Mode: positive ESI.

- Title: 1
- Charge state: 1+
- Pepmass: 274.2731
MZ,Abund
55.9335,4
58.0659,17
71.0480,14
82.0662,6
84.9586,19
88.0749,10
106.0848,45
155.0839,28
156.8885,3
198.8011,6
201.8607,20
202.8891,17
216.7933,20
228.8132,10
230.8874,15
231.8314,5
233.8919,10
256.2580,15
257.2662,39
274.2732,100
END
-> Composition C16H36NO2+; not identified further. A better scan would help confirm this. Retention 15.1 min.

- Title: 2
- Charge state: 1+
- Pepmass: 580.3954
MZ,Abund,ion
86.0955,6,C5H12N+
87.0410,6,
104.1075,9,C5H14NO+
109.1004,14,C8H13+
121.0995,9,
133.0857,9,
150.0878,13,
179.1041,14,
184.0730,100,C5H15NO4P+
185.0765,26,
270.1160,9,
306.0233,5,
339.2893,8,C21H39O3+
340.1919,8,
360.2579,6,
385.2126,8,
477.2025,14,
482.9064,15,
504.2361,7,
507.6641,5,
580.3922,8,precursor
END
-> Best ion formula, uncertain: C29H59NO8P+. Likely class: Glycerophospholipids. Estimated probability 0.60. Retention 15.1 min.

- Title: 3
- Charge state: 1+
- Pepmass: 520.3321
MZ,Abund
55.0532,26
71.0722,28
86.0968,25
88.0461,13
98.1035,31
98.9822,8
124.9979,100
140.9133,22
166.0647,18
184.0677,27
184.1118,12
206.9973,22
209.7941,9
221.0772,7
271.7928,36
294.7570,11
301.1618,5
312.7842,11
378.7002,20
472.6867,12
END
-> Best ion formula, uncertain: C22H50NO12+. A better scan would help confirm this. Some main peaks are unassigned, so the spectrum may be mixed. Retention 15.1 min.

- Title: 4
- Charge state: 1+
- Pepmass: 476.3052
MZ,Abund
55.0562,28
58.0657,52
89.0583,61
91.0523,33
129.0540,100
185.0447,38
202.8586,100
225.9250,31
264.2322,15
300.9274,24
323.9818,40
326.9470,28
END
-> Best ion formula, uncertain: C20H46NO11+. A better scan would help confirm this. Some main peaks are unassigned, so the spectrum may be mixed. Retention 15.1 min.

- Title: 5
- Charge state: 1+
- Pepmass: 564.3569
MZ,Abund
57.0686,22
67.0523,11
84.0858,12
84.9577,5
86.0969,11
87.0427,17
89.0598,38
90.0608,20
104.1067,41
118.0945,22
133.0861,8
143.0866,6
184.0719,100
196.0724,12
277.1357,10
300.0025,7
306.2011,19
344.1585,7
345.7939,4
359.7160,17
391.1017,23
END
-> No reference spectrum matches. Formula: undetermined. Low-mass fragments fit 133.0861 C6H13O3+, 104.1067 C5H14NO+, 89.0598 C4H9O2+, 86.0969 C5H12N+. Often a marker: 104.1067 (choline), 89.0598 (polyethylene glycol unit); isomers are possible. Retention 15.1 min.

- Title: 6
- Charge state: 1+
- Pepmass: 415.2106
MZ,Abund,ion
71.0518,10,
119.0851,100,C9H11+
120.0883,10,
133.0607,5,
133.0871,16,
135.0775,11,
149.0219,7,
184.0730,7,
282.0331,16,
335.8099,11,
338.2202,6,
342.8399,21,
372.7784,10,
END
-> Best ion formula, uncertain: C24H31O6+. Estimated probability 0.83. Retention 15.1 min.
Structure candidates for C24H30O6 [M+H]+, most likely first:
- CCc1ccc(C2OC3COC(c4ccc(CC)cc4)OC3C(C(O)CO)O2)cc1 5%
- Dimethyldibenzylidene sorbitol, Cc1ccc(C2OC3COC(c4ccc(C)c(C)c4)OC3C(C(O)CO)O2)cc1C 4%
- Austinoneol, C=C1C2(C)CC3=C(C)C4(C=CC(=O)OC4(C)C)CCC3(C)C1(C(=O)OC)C(=O)C2O 3%
- not listed 88%

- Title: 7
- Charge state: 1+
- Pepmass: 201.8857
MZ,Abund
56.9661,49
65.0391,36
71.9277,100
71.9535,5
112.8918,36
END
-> Likely inorganic or metal-containing ion. Estimated probability 0.65. Retention 15.1 min.

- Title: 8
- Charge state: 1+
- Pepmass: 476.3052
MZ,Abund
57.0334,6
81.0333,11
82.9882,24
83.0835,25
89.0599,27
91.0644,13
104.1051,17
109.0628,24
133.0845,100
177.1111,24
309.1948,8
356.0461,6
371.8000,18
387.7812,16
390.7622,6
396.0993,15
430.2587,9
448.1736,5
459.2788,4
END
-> Best ion formula, uncertain: C20H46NO11+. Retention 15.1 min.

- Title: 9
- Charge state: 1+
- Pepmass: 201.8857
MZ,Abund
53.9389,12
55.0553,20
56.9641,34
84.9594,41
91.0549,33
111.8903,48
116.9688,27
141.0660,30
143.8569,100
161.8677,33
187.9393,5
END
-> Likely inorganic or metal-containing ion. Estimated probability 0.65. Retention 15.1 min.

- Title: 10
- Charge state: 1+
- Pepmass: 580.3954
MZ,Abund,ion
60.0810,9,C3H10N+
62.9817,4,
71.0733,39,
81.0336,26,C5H5O+
81.0708,10,
86.0962,100,C5H12N+
110.0307,21,
124.9995,27,C2H6O4P+
143.0304,9,
166.0802,16,
178.9177,22,
184.0749,16,C12H10NO+
329.0616,8,
372.7658,12,
432.1913,17,
END
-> Likely the lipid PC 21:0 (C29H58NO8P, [M+H]+). Estimated probability 0.71. Retention 15.1 min.

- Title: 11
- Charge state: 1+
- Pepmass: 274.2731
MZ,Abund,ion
55.9326,22,
57.0697,53,C4H9+
59.0486,23,C3H7O+
70.0652,100,
126.8724,23,
128.8721,24,
174.8922,22,
200.8741,17,
END
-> Best ion formula, uncertain: C16H36NO2+. Likely class: Fatty Acyls. Estimated probability 0.75. Retention 15.1 min.

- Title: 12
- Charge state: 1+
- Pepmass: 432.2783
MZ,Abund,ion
73.0635,51,
81.0715,51,
86.0965,63,
89.0600,100,C4H9O2+
119.0858,84,C9H11+
282.8104,24,
333.2479,27,
END
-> Best ion formula, uncertain: C18H42NO10+. A better scan would help confirm this. Estimated probability 0.68. Retention 15.1 min.

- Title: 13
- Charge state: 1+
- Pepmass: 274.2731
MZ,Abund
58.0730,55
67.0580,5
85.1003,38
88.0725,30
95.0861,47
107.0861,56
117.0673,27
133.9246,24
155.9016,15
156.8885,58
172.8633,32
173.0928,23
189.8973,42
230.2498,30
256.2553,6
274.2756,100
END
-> Best ion formula, uncertain: C16H36NO2+. A better scan would help confirm this. Some main peaks are unassigned, so the spectrum may be mixed. Retention 15.1 min.

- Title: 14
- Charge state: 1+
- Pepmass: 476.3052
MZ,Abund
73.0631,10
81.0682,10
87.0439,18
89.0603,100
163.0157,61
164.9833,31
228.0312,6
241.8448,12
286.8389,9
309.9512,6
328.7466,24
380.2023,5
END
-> [M+NH4]+ of C20H42O11, probably decaethylene glycol, OCCOCCOCCOCCOCCOCCOCCOCCOCCOCCO. Some main peaks are unassigned, so the spectrum may be mixed. Retention 15.1 min.

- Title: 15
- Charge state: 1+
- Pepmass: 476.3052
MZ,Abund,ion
89.0595,100,C4H9O2+ (*CCOCCO)
90.0632,18,
109.0992,19,
117.0913,34,C6H13O2+
127.0749,18,C7H11O2+
152.9040,15,
179.0912,21,C7H15O5+
184.0725,16,C9H12O4+•
233.9976,34,
251.9437,25,
257.7597,10,
296.8049,20,
337.8120,16,
END
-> [M+NH4]+ of C20H42O11, probably decaethylene glycol, OCCOCCOCCOCCOCCOCCOCCOCCOCCOCCO. Estimated probability 0.81. Retention 15.2 min.
Structure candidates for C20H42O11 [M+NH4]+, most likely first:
- decaethylene glycol, OCCOCCOCCOCCOCCOCCOCCOCCOCCOCCO 81%
- not listed 19%

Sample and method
Species: Tunicata
Instrument: 6545 Q-TOF LC/MS
Preparation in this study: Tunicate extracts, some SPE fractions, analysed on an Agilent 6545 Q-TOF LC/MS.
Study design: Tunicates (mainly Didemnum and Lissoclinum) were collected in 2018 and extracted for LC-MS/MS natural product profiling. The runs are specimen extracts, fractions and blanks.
Material: tunicate
Method: Agilent 6545 Q-TOF LC/MS
Title: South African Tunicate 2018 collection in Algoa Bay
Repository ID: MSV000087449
